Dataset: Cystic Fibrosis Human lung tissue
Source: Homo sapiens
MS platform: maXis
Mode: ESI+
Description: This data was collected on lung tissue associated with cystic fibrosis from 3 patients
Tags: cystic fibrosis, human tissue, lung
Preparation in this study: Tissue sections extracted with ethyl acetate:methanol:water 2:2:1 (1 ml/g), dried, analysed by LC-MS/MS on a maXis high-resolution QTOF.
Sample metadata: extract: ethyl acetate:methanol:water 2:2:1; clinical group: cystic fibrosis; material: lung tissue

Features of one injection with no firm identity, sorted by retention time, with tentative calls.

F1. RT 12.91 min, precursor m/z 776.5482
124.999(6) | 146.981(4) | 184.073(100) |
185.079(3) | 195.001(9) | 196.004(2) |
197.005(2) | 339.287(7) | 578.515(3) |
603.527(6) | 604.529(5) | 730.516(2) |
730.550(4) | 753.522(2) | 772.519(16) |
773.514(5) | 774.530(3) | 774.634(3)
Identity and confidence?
Tentatively the lipid PS 35:1 (C41H78NO10P, [M+H]+). This scan alone may not settle the call. Confidence 0.53.
Assigned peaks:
- m/z 604.529 C38H70NO4+
- m/z 339.287 C21H39O3+

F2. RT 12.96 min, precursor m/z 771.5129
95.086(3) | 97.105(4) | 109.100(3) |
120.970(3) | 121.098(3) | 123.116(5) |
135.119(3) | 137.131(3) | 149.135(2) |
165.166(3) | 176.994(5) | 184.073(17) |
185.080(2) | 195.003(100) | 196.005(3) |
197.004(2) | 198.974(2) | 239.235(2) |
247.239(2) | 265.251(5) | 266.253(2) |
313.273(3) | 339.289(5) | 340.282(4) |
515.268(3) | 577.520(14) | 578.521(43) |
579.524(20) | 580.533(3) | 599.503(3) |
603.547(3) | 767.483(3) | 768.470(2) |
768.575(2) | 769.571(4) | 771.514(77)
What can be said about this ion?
Best ion formula, uncertain: C40H77NaO10P+.
Assigned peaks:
- m/z 771.514 C40H77NaO10P+ (precursor)
- m/z 195.003 C3H9NaO6P+
- m/z 123.116 C9H15+

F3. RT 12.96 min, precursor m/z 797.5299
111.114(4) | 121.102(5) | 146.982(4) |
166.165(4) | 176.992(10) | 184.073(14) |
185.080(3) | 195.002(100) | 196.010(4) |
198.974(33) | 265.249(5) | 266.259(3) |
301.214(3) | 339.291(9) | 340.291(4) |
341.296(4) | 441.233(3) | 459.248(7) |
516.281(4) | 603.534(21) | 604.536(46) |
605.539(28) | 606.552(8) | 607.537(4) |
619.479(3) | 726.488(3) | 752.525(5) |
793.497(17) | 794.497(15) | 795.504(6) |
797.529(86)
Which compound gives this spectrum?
Ion C42H79NaO10P+, likely [M+Na]+ of C42H79O10P; structure open. Confidence 0.89.
Assigned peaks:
- m/z 797.529 C42H79NaO10P+ (precursor)
- m/z 339.291 C21H39O3+
- m/z 265.249 C16H34NaO+
- m/z 195.002 C3H9NaO6P+
- m/z 176.992 C3H7NaO5P+
- m/z 121.102 C9H13+

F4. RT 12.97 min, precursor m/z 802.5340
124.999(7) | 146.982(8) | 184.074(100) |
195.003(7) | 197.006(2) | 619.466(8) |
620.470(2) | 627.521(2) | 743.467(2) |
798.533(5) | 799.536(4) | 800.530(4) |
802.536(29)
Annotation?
Composition C44H78NNaO8P+; not identified further. This scan alone may not settle the call. Confidence 0.90.
Assigned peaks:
- m/z 195.003 C3H9NaO6P+

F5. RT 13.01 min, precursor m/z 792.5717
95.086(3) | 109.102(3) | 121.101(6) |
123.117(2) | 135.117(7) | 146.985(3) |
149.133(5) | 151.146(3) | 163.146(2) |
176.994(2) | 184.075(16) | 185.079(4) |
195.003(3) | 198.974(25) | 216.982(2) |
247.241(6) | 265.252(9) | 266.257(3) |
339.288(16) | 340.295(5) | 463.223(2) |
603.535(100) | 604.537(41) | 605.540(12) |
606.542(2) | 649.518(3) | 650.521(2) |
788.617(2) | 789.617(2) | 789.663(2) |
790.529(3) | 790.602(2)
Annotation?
Best ion formula, uncertain: C42H83NO10P+. Likely class: Glycerophospholipids. This scan alone may not settle the call. Confidence 0.83.
Assigned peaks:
- m/z 603.535 C39H71O4+
- m/z 339.288 C21H39O3+
- m/z 265.252 C18H33O+
- m/z 247.241 C18H31+
- m/z 149.133 C11H17+
- m/z 135.117 C10H15+
- m/z 121.101 C9H13+

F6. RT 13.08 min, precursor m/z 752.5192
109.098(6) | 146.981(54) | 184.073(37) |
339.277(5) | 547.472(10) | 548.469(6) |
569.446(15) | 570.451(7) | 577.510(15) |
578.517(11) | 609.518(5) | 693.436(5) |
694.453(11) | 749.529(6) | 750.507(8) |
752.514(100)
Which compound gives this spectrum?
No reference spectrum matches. Candidate ion formulas, none certain: C40H76NNaO8P+ 0.39.

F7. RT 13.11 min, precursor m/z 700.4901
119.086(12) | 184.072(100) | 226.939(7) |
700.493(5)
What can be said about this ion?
Ion C38H71NO8P+, likely [M+H]+ of C38H70NO8P; structure open. Confidence 0.84.
Assigned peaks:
- m/z 700.493 C38H71NO8P+ (precursor)
- m/z 119.086 C9H11+

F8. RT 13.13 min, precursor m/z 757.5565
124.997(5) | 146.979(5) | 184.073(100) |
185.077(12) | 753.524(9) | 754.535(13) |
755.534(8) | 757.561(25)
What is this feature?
Tentatively the lipid PC 34:3 (C42H78NO8P, [M+H]+). The selected precursor is its M+1 isotope peak. Confidence 0.68.

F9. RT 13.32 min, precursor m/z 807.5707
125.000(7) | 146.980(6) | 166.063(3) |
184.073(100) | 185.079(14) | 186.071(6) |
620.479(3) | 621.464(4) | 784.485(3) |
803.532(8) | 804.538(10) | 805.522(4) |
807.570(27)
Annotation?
Likely the lipid PC 38:6 (C46H80NO8P, [M+H]+). The selected precursor is its M+1 isotope peak. Confidence 0.85.

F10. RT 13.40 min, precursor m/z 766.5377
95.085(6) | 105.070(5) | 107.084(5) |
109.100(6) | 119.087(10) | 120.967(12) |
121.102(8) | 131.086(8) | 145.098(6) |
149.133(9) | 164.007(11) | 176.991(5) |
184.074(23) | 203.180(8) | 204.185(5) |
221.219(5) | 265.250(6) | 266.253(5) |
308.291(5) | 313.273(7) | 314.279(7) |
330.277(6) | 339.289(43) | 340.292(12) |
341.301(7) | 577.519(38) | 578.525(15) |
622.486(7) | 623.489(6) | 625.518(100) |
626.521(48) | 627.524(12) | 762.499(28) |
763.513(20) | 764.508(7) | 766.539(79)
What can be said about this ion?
Composition C43H77NO8P+; not identified further.

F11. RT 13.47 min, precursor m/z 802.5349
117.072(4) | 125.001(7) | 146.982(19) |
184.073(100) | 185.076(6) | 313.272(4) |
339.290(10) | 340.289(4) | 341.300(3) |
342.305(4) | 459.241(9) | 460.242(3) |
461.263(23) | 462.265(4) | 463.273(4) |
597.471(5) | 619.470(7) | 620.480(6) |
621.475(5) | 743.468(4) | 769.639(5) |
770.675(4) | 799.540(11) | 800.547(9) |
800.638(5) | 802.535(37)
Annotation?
Ion C46H77NO8P+, likely [M+H]+ of C46H76NO8P; structure open. This scan alone may not settle the call. Confidence 0.79.
Assigned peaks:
- m/z 802.535 C46H77NO8P+ (precursor)
- m/z 339.290 C21H39O3+
- m/z 313.272 C19H37O3+

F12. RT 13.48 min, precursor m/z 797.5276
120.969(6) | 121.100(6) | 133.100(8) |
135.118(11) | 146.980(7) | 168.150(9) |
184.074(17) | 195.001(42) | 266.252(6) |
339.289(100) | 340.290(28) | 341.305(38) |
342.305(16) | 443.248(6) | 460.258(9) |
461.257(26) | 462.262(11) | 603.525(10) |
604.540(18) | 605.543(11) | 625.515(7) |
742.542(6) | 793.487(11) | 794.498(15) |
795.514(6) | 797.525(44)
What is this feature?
Best ion formula, uncertain: C42H79NaO10P+. Confidence 0.52.
Assigned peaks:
- m/z 797.525 C42H79NaO10P+ (precursor)
- m/z 341.305 C21H41O3+
- m/z 135.118 C10H15+
- m/z 120.969 C2H2O4P+

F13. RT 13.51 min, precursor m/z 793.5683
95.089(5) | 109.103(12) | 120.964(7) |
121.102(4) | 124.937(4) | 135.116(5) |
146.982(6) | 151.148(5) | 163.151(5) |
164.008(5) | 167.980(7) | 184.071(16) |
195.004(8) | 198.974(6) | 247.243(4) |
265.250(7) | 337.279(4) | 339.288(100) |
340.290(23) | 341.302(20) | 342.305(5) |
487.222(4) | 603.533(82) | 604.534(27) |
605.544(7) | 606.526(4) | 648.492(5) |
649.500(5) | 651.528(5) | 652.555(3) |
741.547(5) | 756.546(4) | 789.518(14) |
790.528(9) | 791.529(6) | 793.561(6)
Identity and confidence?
Best ion formula, uncertain: C41H82N2O10P+. This ion alone may not settle the call. Confidence 0.59.
Assigned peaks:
- m/z 339.288 C21H39O3+
- m/z 198.974 C2H4N2O7P+
- m/z 151.148 C11H19+
- m/z 135.116 C10H15+
- m/z 121.102 C9H13+

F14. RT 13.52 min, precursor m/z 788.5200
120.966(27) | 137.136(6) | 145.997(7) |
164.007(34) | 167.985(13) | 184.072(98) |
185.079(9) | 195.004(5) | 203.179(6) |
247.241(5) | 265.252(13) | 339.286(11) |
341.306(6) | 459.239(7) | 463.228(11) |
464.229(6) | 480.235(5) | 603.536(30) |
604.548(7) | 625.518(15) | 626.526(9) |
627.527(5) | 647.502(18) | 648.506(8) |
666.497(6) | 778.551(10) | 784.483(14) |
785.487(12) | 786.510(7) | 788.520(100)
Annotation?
Best ion formula, uncertain: C43H76NNaO8P+. Confidence 0.63.
Assigned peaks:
- m/z 788.520 C43H76NNaO8P+ (precursor)
- m/z 341.306 C21H41O3+
- m/z 339.286 C19H40NaO3+
- m/z 203.179 C15H23+
- m/z 195.004 C3H9NaO6P+
- m/z 164.007 C2H8NNaO4P+
- m/z 145.997 C2H6NNaO3P+

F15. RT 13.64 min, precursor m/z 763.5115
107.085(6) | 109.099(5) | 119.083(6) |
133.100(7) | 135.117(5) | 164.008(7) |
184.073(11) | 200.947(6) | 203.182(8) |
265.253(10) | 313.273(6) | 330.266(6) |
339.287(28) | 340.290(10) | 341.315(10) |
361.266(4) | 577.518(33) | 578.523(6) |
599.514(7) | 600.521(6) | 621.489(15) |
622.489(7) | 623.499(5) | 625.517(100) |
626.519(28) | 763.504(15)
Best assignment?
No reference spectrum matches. No confident formula. By mass alone: 135.117 C10H15+, 107.085 C8H11+.

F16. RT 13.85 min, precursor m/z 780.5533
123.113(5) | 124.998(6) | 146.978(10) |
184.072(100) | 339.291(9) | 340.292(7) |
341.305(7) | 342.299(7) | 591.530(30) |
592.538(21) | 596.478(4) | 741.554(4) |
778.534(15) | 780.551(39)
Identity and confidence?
Ion C44H79NO8P+, likely [M+H]+ of C44H78NO8P; structure open. Confidence 0.77.
Assigned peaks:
- m/z 780.551 C44H79NO8P+ (precursor)
- m/z 342.299 C20H40NO3+
- m/z 341.305 C21H41O3+
- m/z 339.291 C21H39O3+
